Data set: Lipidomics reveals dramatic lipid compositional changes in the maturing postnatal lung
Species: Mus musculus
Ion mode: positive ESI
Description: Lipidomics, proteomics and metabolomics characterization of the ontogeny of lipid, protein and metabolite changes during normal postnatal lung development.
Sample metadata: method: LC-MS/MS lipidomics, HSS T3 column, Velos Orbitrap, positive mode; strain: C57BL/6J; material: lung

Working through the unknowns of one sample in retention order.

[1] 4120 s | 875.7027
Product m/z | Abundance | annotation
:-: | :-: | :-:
93.0700 | 7 | 
95.0850 | 28 | C7H11+
97.1008 | 6 | 
107.0851 | 7 | 
109.1006 | 10 | C8H13+
121.1003 | 16 | C9H13+
123.1161 | 12 | C9H15+
135.1160 | 9 | C10H15+
163.1478 | 5 | 
237.2206 | 12 | C16H29O+
263.2354 | 19 | C18H31O+
303.2271 | 10 | C18H32NaO2+
571.4670 | 15 | 
573.4836 | 163 | 
575.4991 | 23 | 
593.4499 | 21 | C37H62NaO4+
595.4656 | 193 | C37H64NaO4+
597.4811 | 26 | C37H66NaO4+
599.4988 | 95 | 
619.4637 | 7 | 
621.4818 | 141 | 
875.7034 | 1000 | precursor
Annotation: Tentative composition C55H96NaO6+.

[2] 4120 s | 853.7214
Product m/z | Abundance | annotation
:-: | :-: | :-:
311.2758 | 39 | 
497.5051 | 31 | 
499.5093 | 31 | 
515.4989 | 31 | 
517.4861 | 32 | 
525.5393 | 89 | 
543.5479 | 65 | C38H71O+
571.5541 | 247 | 
573.5524 | 193 | 
575.5594 | 44 | 
581.5299 | 37 | 
597.5817 | 126 | 
599.5345 | 1000 | C40H71O3+
600.3737 | 53 | 
615.5239 | 38 | 
617.5431 | 41 | 
727.6355 | 43 | 
741.6469 | 72 | C52H85O2+
755.6930 | 78 | 
769.6838 | 51 | C54H89O2+
835.7074 | 415 | 
836.6260 | 29 | 
Annotation: Likely formula C55H96O6 ([M+H]+, ion C55H97O6+). A better scan would help confirm this.

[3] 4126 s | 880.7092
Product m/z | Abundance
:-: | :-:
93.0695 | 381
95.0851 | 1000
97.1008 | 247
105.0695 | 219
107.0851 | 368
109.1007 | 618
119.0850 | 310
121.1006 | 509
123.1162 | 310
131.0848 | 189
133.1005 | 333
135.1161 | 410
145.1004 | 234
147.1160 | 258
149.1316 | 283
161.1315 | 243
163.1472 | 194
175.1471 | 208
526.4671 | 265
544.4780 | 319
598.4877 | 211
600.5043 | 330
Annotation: Small ions: 163.1472 C12H19+, 161.1315 C12H17+, 149.1316 C11H17+, 147.1160 C11H15+, 145.1004 C11H13+, 135.1161 C10H15+, 133.1005 C10H13+, 131.0848 C10H11+, 123.1162 C9H15+, 121.1006 C9H13+, 119.0850 C9H11+, 109.1007 C8H13+, 107.0851 C8H11+, 105.0695 C8H9+, 97.1008 C7H13+, 95.0851 C7H11+, 93.0695 C7H9+. Formula: undetermined. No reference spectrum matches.

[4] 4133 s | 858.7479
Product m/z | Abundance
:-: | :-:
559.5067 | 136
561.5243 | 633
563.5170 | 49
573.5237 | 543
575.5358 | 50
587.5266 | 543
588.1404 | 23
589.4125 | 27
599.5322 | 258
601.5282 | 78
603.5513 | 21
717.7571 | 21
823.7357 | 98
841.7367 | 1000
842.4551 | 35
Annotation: Tentative composition C54H100NO6+.

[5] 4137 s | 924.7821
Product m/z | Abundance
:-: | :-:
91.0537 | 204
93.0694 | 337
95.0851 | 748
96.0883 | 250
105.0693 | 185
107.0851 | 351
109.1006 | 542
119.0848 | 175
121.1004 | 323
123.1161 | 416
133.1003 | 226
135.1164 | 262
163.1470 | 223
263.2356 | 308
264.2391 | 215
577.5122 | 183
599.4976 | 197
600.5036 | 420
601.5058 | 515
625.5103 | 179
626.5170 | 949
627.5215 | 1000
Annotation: Small ions: 163.1470 C12H19+, 135.1164 C10H15+, 133.1003 C10H13+, 123.1161 C9H15+, 121.1004 C9H13+, 119.0848 C9H11+, 109.1006 C8H13+, 107.0851 C8H11+, 105.0693 C8H9+, 95.0851 C7H11+, 93.0694 C7H9+, 91.0537 C7H7+. Formula: undetermined. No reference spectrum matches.

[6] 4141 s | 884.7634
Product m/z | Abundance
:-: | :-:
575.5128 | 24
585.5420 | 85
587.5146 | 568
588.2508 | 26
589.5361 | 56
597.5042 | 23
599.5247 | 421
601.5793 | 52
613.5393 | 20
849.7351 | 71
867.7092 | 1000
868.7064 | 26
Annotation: Tentative composition C56H102NO6+. Some main peaks are unassigned, so the spectrum may be mixed.

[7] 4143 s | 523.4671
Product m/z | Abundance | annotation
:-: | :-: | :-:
93.0694 | 25 | 
95.0852 | 925 | C7H11+
96.0884 | 49 | 
97.1008 | 295 | C7H13+
98.1040 | 25 | 
109.1007 | 661 | C8H13+
110.1041 | 35 | 
111.1164 | 153 | C8H15+
121.1005 | 74 | C9H13+
122.1041 | 30 | 
123.1163 | 344 | C9H15+
125.1320 | 31 | 
135.1162 | 44 | C10H15+
136.1197 | 25 | 
137.1318 | 187 | C10H17+
149.1319 | 23 | 
151.1475 | 55 | C11H19+
193.1942 | 44 | C14H25+
211.2044 | 222 | C14H27O+
221.2262 | 35 | 
239.2358 | 146 | C16H31O+
523.4688 | 1000 | precursor
Annotation: Tentative composition C33H63O4+.

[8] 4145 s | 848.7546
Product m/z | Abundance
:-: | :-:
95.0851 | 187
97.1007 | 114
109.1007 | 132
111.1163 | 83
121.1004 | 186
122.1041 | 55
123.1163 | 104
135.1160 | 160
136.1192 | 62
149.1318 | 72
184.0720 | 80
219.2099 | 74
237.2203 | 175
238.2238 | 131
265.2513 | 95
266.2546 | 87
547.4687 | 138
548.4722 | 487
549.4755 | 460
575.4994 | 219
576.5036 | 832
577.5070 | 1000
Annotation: Tentative composition C53H100NO6+. The selected precursor is its M+2 isotope peak.

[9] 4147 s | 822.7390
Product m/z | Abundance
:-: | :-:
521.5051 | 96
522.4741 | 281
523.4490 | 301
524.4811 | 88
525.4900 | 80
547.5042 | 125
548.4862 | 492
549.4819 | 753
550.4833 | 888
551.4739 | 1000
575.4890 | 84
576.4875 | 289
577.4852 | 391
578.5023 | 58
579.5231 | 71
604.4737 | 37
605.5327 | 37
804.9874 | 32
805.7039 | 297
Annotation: Tentative composition C51H98NO6+. The selected precursor is its M+2 isotope peak.

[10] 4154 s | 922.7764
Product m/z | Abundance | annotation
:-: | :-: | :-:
313.2227 | 69 | 
369.2687 | 23 | 
575.4954 | 397 | 
576.2931 | 22 | 
577.5219 | 35 | 
599.5231 | 29 | 
601.5320 | 252 | C43H69O+
623.5935 | 128 | C40H79O4+
625.5461 | 305 | 
627.5527 | 34 | 
649.5302 | 339 | 
651.5210 | 48 | 
887.8256 | 57 | 
905.7506 | 1000 | C59H101O6+
Annotation: Likely formula C59H100O6 ([M+NH4]+, ion C59H104NO6+).

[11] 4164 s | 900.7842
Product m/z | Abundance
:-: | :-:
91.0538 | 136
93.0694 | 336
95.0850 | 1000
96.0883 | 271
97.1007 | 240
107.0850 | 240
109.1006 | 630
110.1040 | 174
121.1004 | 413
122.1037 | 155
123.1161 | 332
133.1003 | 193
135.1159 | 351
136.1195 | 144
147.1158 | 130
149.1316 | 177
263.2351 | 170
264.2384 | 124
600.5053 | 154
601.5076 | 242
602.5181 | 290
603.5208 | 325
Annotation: The ion is C57H104NO6+. Class: Glycerolipids. The selected precursor is its M+2 isotope peak.

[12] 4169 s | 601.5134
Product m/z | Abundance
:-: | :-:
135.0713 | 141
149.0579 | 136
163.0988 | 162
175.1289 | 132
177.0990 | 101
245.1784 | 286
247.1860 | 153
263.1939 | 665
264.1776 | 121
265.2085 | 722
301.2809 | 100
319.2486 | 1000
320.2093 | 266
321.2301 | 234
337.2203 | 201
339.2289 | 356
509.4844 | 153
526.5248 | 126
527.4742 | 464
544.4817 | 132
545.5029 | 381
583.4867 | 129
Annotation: Tentative composition C39H69O4+. A better scan would help confirm this. Some main peaks are unassigned, so the spectrum may be mixed.

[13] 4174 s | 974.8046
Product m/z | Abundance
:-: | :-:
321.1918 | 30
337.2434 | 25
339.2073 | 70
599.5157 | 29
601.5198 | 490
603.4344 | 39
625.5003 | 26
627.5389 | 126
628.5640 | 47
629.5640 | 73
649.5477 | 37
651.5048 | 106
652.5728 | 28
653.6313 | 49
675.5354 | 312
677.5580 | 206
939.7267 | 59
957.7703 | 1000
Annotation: The ion is C63H108NO6+. A better scan would help confirm this.

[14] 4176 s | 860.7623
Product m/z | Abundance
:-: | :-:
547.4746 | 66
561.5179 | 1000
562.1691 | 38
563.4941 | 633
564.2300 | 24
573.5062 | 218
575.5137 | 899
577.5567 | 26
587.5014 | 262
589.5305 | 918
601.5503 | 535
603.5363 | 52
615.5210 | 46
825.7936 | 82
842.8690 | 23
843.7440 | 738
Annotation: The ion is C54H102NO6+. A better scan would help confirm this.

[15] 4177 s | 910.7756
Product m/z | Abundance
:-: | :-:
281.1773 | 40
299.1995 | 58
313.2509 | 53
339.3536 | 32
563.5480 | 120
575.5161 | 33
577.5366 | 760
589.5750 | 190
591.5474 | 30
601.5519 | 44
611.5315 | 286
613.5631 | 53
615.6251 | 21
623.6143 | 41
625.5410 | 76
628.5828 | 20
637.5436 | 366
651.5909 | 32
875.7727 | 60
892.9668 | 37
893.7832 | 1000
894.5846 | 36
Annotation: Tentative composition C58H104NO6+. A better scan would help confirm this.
